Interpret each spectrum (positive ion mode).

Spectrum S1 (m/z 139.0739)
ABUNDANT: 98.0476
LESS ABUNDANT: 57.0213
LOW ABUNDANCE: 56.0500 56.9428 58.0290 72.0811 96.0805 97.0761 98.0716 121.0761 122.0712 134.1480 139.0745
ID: Low-mass fragments fit 122.0712 C6H8N3+, 98.0716 C4H8N3+. RT 22.2 min.

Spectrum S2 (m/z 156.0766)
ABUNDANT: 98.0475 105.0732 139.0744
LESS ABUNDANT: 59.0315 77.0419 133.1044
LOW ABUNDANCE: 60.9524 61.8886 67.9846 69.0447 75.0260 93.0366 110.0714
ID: Best ion formula, uncertain: C6H10N3O2+. This scan alone may not settle the call. Much of the strong signal is not assigned to this ion. RT 21.8 min.

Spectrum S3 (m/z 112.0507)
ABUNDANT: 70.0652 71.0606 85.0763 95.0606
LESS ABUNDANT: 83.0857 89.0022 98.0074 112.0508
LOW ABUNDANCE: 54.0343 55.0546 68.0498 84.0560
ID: Best ion formula, uncertain: C4H6N3O+. RT 21.6 min.

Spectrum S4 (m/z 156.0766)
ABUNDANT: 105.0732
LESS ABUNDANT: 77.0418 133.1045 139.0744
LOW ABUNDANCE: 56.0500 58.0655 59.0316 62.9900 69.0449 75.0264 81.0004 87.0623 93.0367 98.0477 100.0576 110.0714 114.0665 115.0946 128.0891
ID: Best ion formula, uncertain: C6H10N3O2+. This scan alone may not settle the call. Much of the strong signal is not assigned to this ion. RT 22.2 min.

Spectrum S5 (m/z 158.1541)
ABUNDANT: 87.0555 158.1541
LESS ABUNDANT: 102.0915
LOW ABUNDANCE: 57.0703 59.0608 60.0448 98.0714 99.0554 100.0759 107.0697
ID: C9H20NO+; most likely C9H19NO as [M+H]+. No structure assigned. RT 21.7 min.

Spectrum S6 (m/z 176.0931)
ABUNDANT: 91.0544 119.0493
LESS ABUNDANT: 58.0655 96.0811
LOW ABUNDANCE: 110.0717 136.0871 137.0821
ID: Best ion formula, uncertain: C8H10N5+. The call may need more than this one scan. RT 21.9 min.

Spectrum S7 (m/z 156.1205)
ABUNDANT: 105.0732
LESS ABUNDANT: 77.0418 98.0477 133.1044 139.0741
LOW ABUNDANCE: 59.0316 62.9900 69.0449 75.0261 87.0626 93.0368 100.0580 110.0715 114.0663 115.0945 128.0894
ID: Mass differences fit C2H4 to 128.0894. RT 21.7 min.

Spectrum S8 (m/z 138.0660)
ABUNDANT: 56.0135 [C2H2NO+ (C4H6N2 lost)] 56.0500 [C3H6N+ (C3H2N2O lost)] 97.0398 [C4H5N2O+ (C2H3N lost)] 97.0763 138.0666 [precursor]
LESS ABUNDANT: 81.0451 [C4H5N2+ (C2H3NO lost)] 83.0603 [C4H7N2+ (C2HNO lost)] 94.0651 95.0604 [C5H7N2+ (HNCO lost)] 111.0554 [C5H7N2O+ (HCN lost)] 121.0759
LOW ABUNDANCE: 80.0497 [C5H6N+ (CH2N2O lost)] 82.0654 [C5H8N+ (CN2O lost)] 108.1271 110.0707 [C5H8N3+ (CO lost)] 120.8429 128.8652
ID: The ion is C6H8N3O+. RT 21.8 min.

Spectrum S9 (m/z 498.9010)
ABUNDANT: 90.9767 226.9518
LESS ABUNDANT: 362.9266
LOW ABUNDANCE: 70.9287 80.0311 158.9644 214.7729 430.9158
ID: Reads as inorganic or metal-containing ion. RT 22.3 min.

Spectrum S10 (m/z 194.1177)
ABUNDANT: 135.0443 [C8H7O2+ (C3H9N lost)] 194.1174 [precursor]
LESS ABUNDANT: 58.0655 [C3H8N+ (C8H8O2 lost)] 107.0494 [C7H7O+ (C4H9NO lost)]
LOW ABUNDANCE: 110.0717 111.0919 135.0913 136.0871 150.0057 153.1130
ID: Tentatively (4-carboxyphenyl)methyl-trimethylazanium, C[N+](C)(C)Cc1ccc(C(=O)O)cc1 or a related isomer (C11H16NO2, [M]+). RT 22.2 min.
Candidates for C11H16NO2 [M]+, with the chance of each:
(4-carboxyphenyl)methyl-trimethylazanium, C[N+](C)(C)Cc1ccc(C(=O)O)cc1, p=0.34
(3-carboxyphenyl)methyl-trimethylazanium, C[N+](C)(C)Cc1cccc(C(=O)O)c1, p=0.06
other, p=0.60

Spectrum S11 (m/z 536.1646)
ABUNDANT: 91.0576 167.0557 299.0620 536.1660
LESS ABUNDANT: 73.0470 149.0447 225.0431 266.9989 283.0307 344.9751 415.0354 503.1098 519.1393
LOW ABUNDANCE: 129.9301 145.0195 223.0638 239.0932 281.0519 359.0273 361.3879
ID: Reads as siloxane background ion. RT 21.5 min.

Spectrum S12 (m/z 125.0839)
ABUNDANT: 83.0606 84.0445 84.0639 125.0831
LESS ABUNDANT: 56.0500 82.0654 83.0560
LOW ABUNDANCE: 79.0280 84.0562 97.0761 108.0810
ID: Low-mass fragments fit 108.0810 C7H10N+, 97.0761 C5H9N2+, 84.0562 C3H6N3+, 84.0445 C4H6NO+, 83.0606 C4H7N2+, 82.0654 C5H8N+, 56.0500 C3H6N+. Possible markers: 84.0445 (glutamate or glutamine fragment). RT 21.4 min.

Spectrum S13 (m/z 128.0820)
ABUNDANT: 70.0653 [C4H8N+ (CH2N2O lost)] 111.0919
LESS ABUNDANT: 58.0655 [C3H8N+ (C2H2N2O lost)] 85.0762 [C4H9N2+ (HNCO lost)] 86.0601 [C4H8NO+ (CH2N2 lost)] 128.0814 [precursor]
LOW ABUNDANCE: 59.0607 [C2H7N2+ (C3H3NO lost)] 69.8948 85.0396 [C3H5N2O+ (C2H5N lost)] 86.0718 94.0675 100.0869
ID: Best ion formula, uncertain: C5H10N3O+. RT 21.8 min.

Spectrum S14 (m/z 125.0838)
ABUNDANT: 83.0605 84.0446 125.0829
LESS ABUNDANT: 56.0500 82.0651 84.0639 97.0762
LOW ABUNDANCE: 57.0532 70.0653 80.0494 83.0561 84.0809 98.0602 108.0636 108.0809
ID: Low-mass fragments fit 108.0809 C7H10N+, 98.0602 C5H8NO+, 97.0762 C5H9N2+, 84.0809 C5H10N+, 84.0446 C4H6NO+, 83.0605 C4H7N2+, 82.0651 C5H8N+, 80.0494 C5H6N+, 70.0653 C4H8N+, 56.0500 C3H6N+. Possible markers: 84.0809 (lysine or pipecolate immonium), 84.0446 (glutamate or glutamine fragment), 70.0653 (proline immonium). RT 22.0 min.

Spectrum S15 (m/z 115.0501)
ABUNDANT: 59.0369
LESS ABUNDANT: 56.0499 [C3H6N+ (CHNO2 lost)] 72.0809 73.0762 82.0527
LOW ABUNDANCE: 54.0342 [C3H4N+ (CH3NO2 lost)] 55.0546 59.0607 [C2H7N2+ (C2O2 lost)] 69.0449 [C3H5N2+ (CH2O2 lost)] 70.0653 70.0733 73.0398 [C2H5N2O+ (C2H2O lost)] 74.0603 74.0966 80.0578 97.0765 97.0842 98.0601 115.0504 [precursor]
ID: Best ion formula, uncertain: C4H7N2O2+. RT 21.4 min.

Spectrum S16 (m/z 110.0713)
ABUNDANT: 110.0715 [precursor]
LESS ABUNDANT: 69.0449 [C3H5N2+ (C2H3N lost)] 87.0042
LOW ABUNDANCE: 56.0500 67.0293 68.0497 [C4H6N+ (CH2N2 lost)] 72.9376 77.9988 82.0651 83.0605 [C4H7N2+ (HCN lost)] 90.9478 93.0448 [C5H5N2+ (NH3 lost)] 93.0701 96.0094
ID: Best ion formula, uncertain: C5H8N3+. RT 22.2 min.

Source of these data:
Organism or sample type: Camellia sinensis
Mass spectrometer: Thermo Q-Exactive Focus
Preparation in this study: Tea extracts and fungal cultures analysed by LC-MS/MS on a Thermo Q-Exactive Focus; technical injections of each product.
Factory: Hunan Baishaxi Tea Factory Co. Ltd
Time: 2 years storage
Material: dark tea leaves
Treatment: Huazhuan brick tea
Data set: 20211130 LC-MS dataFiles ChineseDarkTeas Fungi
Tags: Chinese dark teas, fungi
MassIVE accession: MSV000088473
